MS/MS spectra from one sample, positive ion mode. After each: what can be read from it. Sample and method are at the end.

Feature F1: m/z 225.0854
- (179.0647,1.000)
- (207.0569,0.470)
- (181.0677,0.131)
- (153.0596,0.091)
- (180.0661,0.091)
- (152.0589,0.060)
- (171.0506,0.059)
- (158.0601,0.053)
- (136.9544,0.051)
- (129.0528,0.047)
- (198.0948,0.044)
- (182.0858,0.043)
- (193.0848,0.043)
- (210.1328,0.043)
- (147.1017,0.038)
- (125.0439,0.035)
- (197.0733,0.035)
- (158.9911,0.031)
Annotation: Best ion formula, uncertain: C13H10N3O+. What was isolated is the M+1 isotope of that ion. RT 2.9 min.

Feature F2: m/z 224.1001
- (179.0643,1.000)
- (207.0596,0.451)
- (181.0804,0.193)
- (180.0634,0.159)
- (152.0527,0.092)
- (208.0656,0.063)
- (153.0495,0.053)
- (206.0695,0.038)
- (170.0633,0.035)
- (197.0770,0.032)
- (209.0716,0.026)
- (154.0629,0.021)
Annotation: Best ion formula, uncertain: C13H11N4+. What was isolated is the M+1 isotope of that ion. RT 3.0 min.

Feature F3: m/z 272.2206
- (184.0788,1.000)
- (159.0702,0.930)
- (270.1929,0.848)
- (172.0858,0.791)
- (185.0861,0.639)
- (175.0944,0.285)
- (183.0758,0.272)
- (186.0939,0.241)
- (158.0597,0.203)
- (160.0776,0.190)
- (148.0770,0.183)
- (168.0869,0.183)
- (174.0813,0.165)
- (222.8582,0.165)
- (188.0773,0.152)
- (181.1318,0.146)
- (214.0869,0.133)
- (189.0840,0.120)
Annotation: Best ion formula, uncertain: C15H30NO3+. A better scan would help confirm this. Some main peaks are unassigned, so the spectrum may be mixed. RT 7.1 min.

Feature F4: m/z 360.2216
- (229.1588,1.000) C16H21O+
- (230.1620,0.112)
- (70.0699,0.101)
- (104.0592,0.097)
- (213.1267,0.070) C15H17O+
- (183.1539,0.054)
- (201.1091,0.044)
- (181.0994,0.035)
- (120.0833,0.029)
- (326.9763,0.027)
- (332.1954,0.027)
- (72.0844,0.026)
- (110.0216,0.025)
- (103.0617,0.024)
- (115.0247,0.024)
- (159.0956,0.024)
- (208.1049,0.024)
- (98.0636,0.023)
Annotation: Best ion formula, uncertain: C21H30NO4+. A better scan would help confirm this. RT 2.3 min.

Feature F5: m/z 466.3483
- (412.2859,1.000)
- (337.2577,0.873)
- (319.2482,0.445) C17H35O5+
- (213.1672,0.394)
- (211.1498,0.293) C16H19+
- (413.2973,0.262)
- (209.1334,0.245) C16H17+
- (199.1522,0.200)
- (183.1143,0.189)
- (145.1027,0.155) C11H13+
- (295.2529,0.155)
- (241.1612,0.138) C17H21O+
- (175.1212,0.135)
- (225.1735,0.135)
- (158.0837,0.127)
- (243.1748,0.115) C17H23O+
- (338.2473,0.113)
- (129.0669,0.104)
Annotation: Best ion formula, uncertain: C27H48NO5+. RT 3.5 min.
Ranked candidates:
  CC(CCC(=O)NCCCO)C1CCC2C3C(O)CC4CC(O)CCC4(C)C3CC(O)C12C as [M+H]+, p=0.31
  COCCNC(=O)CCC(C)C1CCC2C3C(O)CC4CC(O)CCC4(C)C3CC(O)C12C as [M+H]+, p=0.12
  C=CCOC(=O)CCC(C)C1CCC2C3C(O)CC4CC(O)CCC4(C)C3CC(O)C12C as [M+NH4]+, p=0.06
  other, p=0.51

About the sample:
Organism: Pseudomonas aeruginosa
MS platform: microTOF LC
Sample: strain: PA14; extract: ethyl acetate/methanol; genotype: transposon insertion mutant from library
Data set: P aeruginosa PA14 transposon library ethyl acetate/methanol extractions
Tags: proteomics
